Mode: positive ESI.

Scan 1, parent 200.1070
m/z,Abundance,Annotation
109.0519,1000,C6H7NO+•
200.1063,275,C13H14NO+ precursor
108.0438,178,C6H6NO+ loss of C7H8
106.0647,164,C7H8N+ loss of C6H6O
107.0732,105,C7H9N+•
185.0840,95,
110.0553,84,
198.0938,51,
174.9777,29,
167.0722,27,
108.0738,25,
184.0787,25,
Identity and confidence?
[M+H]+ of C13H13NO; a weak lead is 3-(4-methylanilino)phenol, Cc1ccc(Nc2cccc(O)c2)cc1 or something close to it. Likely class: Benzene and substituted derivatives. Elutes at 5.6 min.

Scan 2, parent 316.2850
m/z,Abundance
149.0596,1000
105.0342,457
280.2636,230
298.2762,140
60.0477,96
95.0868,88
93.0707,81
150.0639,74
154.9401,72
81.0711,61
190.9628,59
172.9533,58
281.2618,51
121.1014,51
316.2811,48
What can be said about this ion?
Likely formula C18H37NO3 ([M+H]+, ion C18H38NO3+). Elutes at 6.2 min.

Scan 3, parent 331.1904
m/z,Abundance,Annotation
215.1058,1000,
285.1855,605,C19H25O2+ loss of CH2O2
267.1735,341,C19H23O+ loss of CH2O2 + H2O
149.0594,322,C9H9O2+ loss of C11H18O2
243.1362,263,
197.0953,254,C14H13O+ loss of C6H14O3
225.1270,250,C16H17O+ loss of C4H10O3
173.0604,245,C11H9O2+ loss of C9H18O2
191.1068,240,C12H15O2+ loss of C8H12O2
205.1198,184,
229.1201,158,
216.1105,144,
286.1867,142,
169.1008,133,C13H13+ loss of C7H14O4
268.1769,110,
271.1334,109,C17H19O3+ loss of C3H8O
245.1528,103,C16H21O2+ loss of C4H6O2
203.1074,102,C13H15O2+ loss of C7H12O2
217.1219,77,C14H17O2+ loss of C6H10O2
183.0815,69,C13H11O+ loss of C7H16O3
105.0339,64,C7H5O+
313.1776,64,
Best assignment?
Tentatively Carnosol, CC(C)c1cc2c(c(O)c1O)C13CCCC(C)(C)C1CC2OC3=O (C20H26O4, [M+H]+). Likely class: Prenol lipids. Elutes at 6.6 min.
Candidates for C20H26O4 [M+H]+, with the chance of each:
Carnosol, CC(C)c1cc2c(c(O)c1O)C13CCCC(C)(C)C1CC2OC3=O, p=0.63
CC(C)c1cc2c(c(O)c1O)C1C3CCC(C)(C)C1CC2OC3=O, p=0.05
CC(C)c1cc(O)c2c(c1O)C1CC3C(C)(C)CCCC23C(=O)O1, p=0.04
CC(C)C1=CC(=O)C2=C(CCC3C(C)(C)CCCC23C(=O)O)C1=O, p=0.03
not listed, p=0.25

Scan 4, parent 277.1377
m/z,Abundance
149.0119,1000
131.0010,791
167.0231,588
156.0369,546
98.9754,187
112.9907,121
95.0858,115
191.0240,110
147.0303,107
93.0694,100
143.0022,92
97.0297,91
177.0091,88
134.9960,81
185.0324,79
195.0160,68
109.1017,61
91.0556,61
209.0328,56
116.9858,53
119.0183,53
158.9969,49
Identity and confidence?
Reads as calcium adduct ion (CaC11H27NO2S+). Elutes at 6.8 min.

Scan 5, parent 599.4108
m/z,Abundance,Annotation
599.4099,1000,C40H55O4+ precursor
507.3463,664,C33H47O4+ loss of C7H8
221.1541,347,C14H21O2+
165.0918,298,C10H13O2+
233.1529,276,C15H21O2+
508.3498,217,
157.1009,190,C12H13+
171.1169,188,C13H15+
121.1026,149,
167.1064,128,C10H15O2+
145.1008,128,C11H13+
203.1422,124,
197.1326,117,C15H17+
151.0750,116,C9H11O2+
209.1318,113,C16H17+
149.0968,100,C10H13O+
183.1156,100,
281.1893,95,C20H25O+
107.0852,94,C8H11+
163.1131,89,
173.1332,89,C13H17+
143.0869,89,
Identity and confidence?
Best ion formula, uncertain: C40H55O4+. Elutes at 6.8 min.

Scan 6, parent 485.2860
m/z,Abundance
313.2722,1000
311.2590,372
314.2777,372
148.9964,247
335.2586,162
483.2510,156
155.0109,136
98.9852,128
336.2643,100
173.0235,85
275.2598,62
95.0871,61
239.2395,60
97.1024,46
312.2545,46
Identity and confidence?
Best ion formula, uncertain: C22H46O9P+. This scan alone may not settle the call. Elutes at 7.0 min.

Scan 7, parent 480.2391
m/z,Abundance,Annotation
335.2573,1000,
148.9971,591,
163.0402,234,
336.2621,194,
339.2874,155,
95.0867,145,
121.1014,116,C9H13+
135.1203,109,
109.1035,108,
357.2408,99,C21H34NaO3+ loss of C2H5NO3S
93.0703,98,C7H9+
217.1953,90,C16H25+
161.1282,88,
235.2059,87,C16H27O+
375.2493,86,C21H36NaO4+ loss of C2H3NO2S
437.1996,85,
183.0410,83,
127.0160,81,C7H4NaO+
119.0887,79,C6H15S+
149.1316,73,C11H17+
147.1162,67,C11H15+
257.0130,63,
Identity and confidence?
Best ion formula, uncertain: C23H39NNaO6S+. This ion alone may not settle the call. Elutes at 7.2 min.

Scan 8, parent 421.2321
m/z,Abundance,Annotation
421.2329,1000,C18H39NaO7P+ precursor
419.1800,463,
321.1434,433,C12H27NaO6P+ loss of C6H12O
146.9817,370,C2H5NaO4P+
221.0545,172,C6H15NaO5P+
322.1456,72,
285.1049,34,
Identity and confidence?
Likely formula C18H39O7P ([M+Na]+, ion C18H39NaO7P+). Likely class: Organic phosphoric acids and derivatives. Elutes at 7.3 min.
Candidates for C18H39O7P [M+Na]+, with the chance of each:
Tri(butoxyethyl)phosphate, CCCCOCCOP(=O)(OCCOCCCC)OCCOCCCC, p=0.16
not listed, p=0.84

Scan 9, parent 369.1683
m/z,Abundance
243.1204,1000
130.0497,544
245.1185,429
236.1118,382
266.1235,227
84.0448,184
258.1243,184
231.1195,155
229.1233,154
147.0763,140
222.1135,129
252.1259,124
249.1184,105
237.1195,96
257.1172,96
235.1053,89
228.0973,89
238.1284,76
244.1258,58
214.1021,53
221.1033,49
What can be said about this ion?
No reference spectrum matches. Formula: undetermined. Fragments with one fitting formula: 147.0763 C5H11N2O3+, 130.0497 C5H8NO3+, 84.0448 C4H6NO+. Elutes at 7.4 min.

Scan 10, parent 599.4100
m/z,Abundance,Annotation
221.1539,1000,C14H21O2+
165.0909,493,C10H13O2+
599.4102,488,C40H55O4+ precursor
203.1436,213,C14H19O+
247.1695,201,C16H23O2+
287.1999,160,C19H27O2+
222.1574,155,
427.2845,89,C27H39O4+ loss of C13H16
507.3455,87,C33H47O4+ loss of C7H8
419.2952,86,C29H39O2+ loss of C11H16O2
391.2638,77,C27H35O2+
299.2010,73,C20H27O2+
327.2300,71,
121.1020,68,C9H13+
183.1165,67,C14H15+
147.0818,66,
151.0761,66,C9H11O2+
157.1010,62,C12H13+
519.3476,56,C34H47O4+ loss of C6H8
365.2472,56,C25H33O2+
313.2168,55,C21H29O2+
145.1009,49,C11H13+
Best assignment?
Best ion formula, uncertain: C40H55O4+. Likely class: Prenol lipids. Elutes at 7.4 min.

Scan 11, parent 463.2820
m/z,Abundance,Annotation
337.2739,1000,C21H37O3+ loss of C2H7O4P
338.2765,241,
127.0151,111,C2H8O4P+
155.0103,85,C3H8O5P+
183.0406,74,
95.0861,69,C7H11+
98.9843,66,H4O4P+
201.0516,52,C5H14O6P+
109.1011,51,C8H13+
263.2379,44,C18H31O+
81.0704,42,C6H9+
123.1171,39,
147.1162,31,
133.1011,31,
339.2793,27,
121.1006,25,
161.1331,24,
175.1491,23,
137.1322,21,
119.0854,20,
107.0853,20,
Identity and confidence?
[M+H]+ of C23H43O7P; a weak lead is CCCCCC=CCC=CCCCCCCCC(=O)OCC(O)COP(=O)(O)OCC or something close to it. Elutes at 7.5 min.
Candidates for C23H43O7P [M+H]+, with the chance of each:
CCCCCC=CCC=CCCCCCCCC(=O)OCC(O)COP(=O)(O)OCC, p=0.41
CCCCCC=CCC=CCCCCCCCC(=O)OC(CO)COP(=O)(O)OCC (in silico), p=0.05
not listed, p=0.54

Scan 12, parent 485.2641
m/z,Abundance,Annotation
148.9973,1000,C2H7NaO4P+
337.2742,705,C21H37O3+ loss of C2H6NaO4P
485.2642,480,C23H43NaO7P+ precursor
338.2773,176,
167.0071,75,
95.0864,68,C7H11+
109.1023,64,C8H13+
223.0340,61,C5H13NaO6P+
337.2031,59,
81.0714,46,
135.1170,43,C10H15+
359.2577,42,C21H36NaO3+ loss of C2H7O4P
121.1030,39,
137.1337,36,
123.1159,36,
257.0067,36,
107.0855,34,
200.9836,34,
218.9926,33,
377.2665,33,
326.9896,31,
83.0876,30,
What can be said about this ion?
[M+Na]+ of C23H43O7P; a weak lead is CCCCCC=CCC=CCCCCCCCC(=O)OCC(O)COP(=O)(O)OCC or something close to it. Likely class: Glycerophospholipids. Elutes at 7.5 min.
Candidates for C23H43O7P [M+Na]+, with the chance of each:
CCCCCC=CCC=CCCCCCCCC(=O)OCC(O)COP(=O)(O)OCC, p=0.35
CCCCCC=CCC=CCCCCCCCC(=O)OCC(O)COP(=O)(OC)OC (in silico), p=0.07
not listed, p=0.58

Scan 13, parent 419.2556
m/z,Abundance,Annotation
155.0104,1000,C3H8O5P+
183.0412,425,C5H12O5P+
98.9848,201,H4O4P+
156.0111,44,
What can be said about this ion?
Best ion formula, uncertain: C21H40O6P+. This scan alone may not settle the call. Elutes at 7.6 min.
Candidates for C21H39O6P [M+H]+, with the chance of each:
CPA(18:1(9Z)/0:0), CCCCCCCCC=CCCCCCCCC(=O)OCC1COP(=O)(O)O1, p=0.18
CPA(18:1(11Z)/0:0), CCCCCCC=CCCCCCCCCCC(=O)OCC1COP(=O)(O)O1, p=0.10
not listed, p=0.72

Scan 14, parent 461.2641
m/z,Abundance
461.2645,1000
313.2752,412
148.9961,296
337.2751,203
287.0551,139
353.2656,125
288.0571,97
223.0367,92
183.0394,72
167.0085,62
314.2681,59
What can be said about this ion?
Likely formula C21H43O7P ([M+Na]+, ion C21H43NaO7P+). Elutes at 7.9 min.

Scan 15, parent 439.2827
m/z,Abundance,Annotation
313.2740,1000,C19H37O3+ loss of C2H7O4P
155.0101,487,C3H8O5P+
183.0409,442,C5H12O5P+
127.0163,301,C2H8O4P+
314.2759,234,
98.9846,204,H4O4P+
201.0510,103,
116.9941,42,
257.2472,29,
184.0449,29,
109.1017,26,
315.2798,24,
85.1011,20,
95.0886,20,
239.2310,20,
What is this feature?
[M+H]+ of C21H43O7P; a weak lead is CCCCCCCCCCCCCCCC(=O)OCC(O)COP(=O)(O)OCC or something close to it. Likely class: Glycerophospholipids. Elutes at 7.9 min.
Candidates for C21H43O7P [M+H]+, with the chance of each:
CCCCCCCCCCCCCCCC(=O)OCC(O)COP(=O)(O)OCC, p=0.69
CCCCCCCCCCCCCCCC(=O)OCC(O)COP(=O)(OC)OC, p=0.07
not listed, p=0.24

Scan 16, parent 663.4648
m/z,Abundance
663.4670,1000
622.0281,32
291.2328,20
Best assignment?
Best ion formula, uncertain: C33H68NaO11+. This ion alone may not settle the call. Elutes at 8.1 min.

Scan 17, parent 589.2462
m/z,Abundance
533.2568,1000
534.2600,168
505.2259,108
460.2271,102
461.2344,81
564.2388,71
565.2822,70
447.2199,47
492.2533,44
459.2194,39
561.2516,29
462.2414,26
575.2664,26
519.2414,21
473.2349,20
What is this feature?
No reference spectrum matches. Ranked ion formulas (unconfirmed): C31H41O9S+ 0.42. Elutes at 8.8 min.

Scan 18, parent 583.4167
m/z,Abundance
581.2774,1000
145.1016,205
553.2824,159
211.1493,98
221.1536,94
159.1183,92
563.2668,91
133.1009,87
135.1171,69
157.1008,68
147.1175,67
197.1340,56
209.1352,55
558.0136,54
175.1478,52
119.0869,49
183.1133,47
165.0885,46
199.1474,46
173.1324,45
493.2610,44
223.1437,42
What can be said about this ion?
Best ion formula, uncertain: C40H55O3+. This spectrum alone may not be enough to confirm it. Some main peaks are unassigned, so the spectrum may be mixed. Elutes at 8.9 min.

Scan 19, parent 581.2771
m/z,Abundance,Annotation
581.2764,1000,C34H37N4O5+ precursor
553.2828,144,C33H37N4O4+ loss of CO
563.2670,97,C34H35N4O4+ loss of H2O
554.2839,52,
463.2500,43,
564.2688,41,
525.2507,36,C31H33N4O4+ loss of C3H4O
491.2424,25,
517.2256,24,
145.1001,22,
197.1335,21,C15H17+
535.2711,21,C33H35N4O3+ loss of CH2O2
157.1013,20,C12H13+
119.0870,18,
537.2853,17,C33H37N4O3+ loss of CO2
492.2479,16,C28H34N3O5+ loss of C6H3N
133.1033,14,
509.2906,14,C32H37N4O2+ loss of C2O3
121.1031,14,
223.1470,14,
211.1492,13,C16H19+
221.1455,13,
Which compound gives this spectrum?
Likely formula C34H36N4O5 ([M+H]+, ion C34H37N4O5+). Likely class: Tetrapyrroles and derivatives. Elutes at 8.9 min.
Candidates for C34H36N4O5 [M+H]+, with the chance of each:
C=CC1=C(C)c2cc3nc(c4c5[nH]c(cc6[nH]c(cc1n2)C(C)C6CC)c(C)c5C(=O)OC4=O)C(CCC(=O)OC)C3C, p=0.04
CCC1=C(C=O)c2cc3[nH]c(c(C)c4nc(c5c6[nH]c(cc1n2)c(C)c6C(O)=C5)C(CCC(=O)O)C4C)c(C)c3C(C)O, p=0.04
C=Cc1c2[nH]c(c1C)C=C1NC(=C3CC(=O)OC(=O)c4c3[nH]c(c4C)C=c3[nH]c(c(C)c3CC)=C2)C(CCC(=O)O)C1C, p=0.04
not listed, p=0.88

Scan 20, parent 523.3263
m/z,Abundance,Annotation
523.3272,1000,C27H48NaO8+ precursor
463.3042,750,C25H44NaO6+ loss of C2H4O2
464.3074,207,
365.2652,154,C20H38NaO4+ loss of C7H10O4
381.3035,152,
403.2868,95,
159.0652,59,C7H11O4+
366.2711,45,
465.3090,41,
404.2859,34,
340.2422,33,
441.3203,30,
270.3173,30,
265.2470,29,
382.2989,25,
271.3209,20,
Which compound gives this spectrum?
Likely formula C27H48O8 ([M+Na]+, ion C27H48NaO8+). This scan alone may not settle the call. Elutes at 9.3 min.
Candidates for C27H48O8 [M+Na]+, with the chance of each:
2,3-diacetyloxypropyl 12-acetyloxyoctadecanoate, CCCCCCC(CCCCCCCCCCC(=O)OCC(COC(C)=O)OC(C)=O)OC(C)=O, p=0.13
CCCCCCCC(CCCCCCCCCC(=O)OCC(COC(C)=O)OC(C)=O)OC(C)=O, p=0.06
2,3-diacetyloxypropyl 3-acetyloxyoctadecanoate, CCCCCCCCCCCCCCCC(CC(=O)OCC(COC(C)=O)OC(C)=O)OC(C)=O, p=0.03
1,3-diacetyloxypropan-2-yl 12-acetyloxyoctadecanoate, CCCCCCC(CCCCCCCCCCC(=O)OC(COC(C)=O)COC(C)=O)OC(C)=O, p=0.03
1,3-diacetyloxypropan-2-yl 9-acetyloxyoctadecanoate, CCCCCCCCCC(CCCCCCCC(=O)OC(COC(C)=O)COC(C)=O)OC(C)=O, p=0.03
not listed, p=0.72

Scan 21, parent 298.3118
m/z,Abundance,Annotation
298.3113,1000,C19H40NO+ precursor
256.2634,173,C16H34NO+ loss of C3H6
257.2702,46,
116.1057,34,
Which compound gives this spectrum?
Likely formula C19H39NO ([M+H]+, ion C19H40NO+). Elutes at 9.3 min.
Candidates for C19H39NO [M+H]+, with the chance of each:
Hexadecanoic acid propylamide, CCCCCCCCCCCCCCCC(=O)NCCC, p=0.15
Palmitoylisopropylamide, CCCCCCCCCCCCCCCC(=O)NC(C)C, p=0.09
not listed, p=0.76

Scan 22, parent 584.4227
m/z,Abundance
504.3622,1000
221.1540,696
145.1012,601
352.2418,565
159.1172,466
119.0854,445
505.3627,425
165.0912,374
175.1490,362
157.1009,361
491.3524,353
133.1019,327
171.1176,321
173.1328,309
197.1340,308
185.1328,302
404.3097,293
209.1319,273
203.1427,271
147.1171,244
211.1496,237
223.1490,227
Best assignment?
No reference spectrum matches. Formula: undetermined. Fragments with one fitting formula: 173.1328 C13H17+, 171.1176 C13H15+, 159.1172 C12H15+, 157.1009 C12H13+, 147.1171 C11H15+, 145.1012 C11H13+, 133.1019 C10H13+, 119.0854 C9H11+. Elutes at 9.4 min.

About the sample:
Source given for the study: food metagenome
Instrument: maXis
Method: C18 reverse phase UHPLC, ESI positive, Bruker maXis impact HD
Material: Thyme
Extract: ethanol-water (19:1)
Food category: food_source_plant
Setting: solid material, frozen
Title: GFOP - Food - Beverage - Data set 1
Accession: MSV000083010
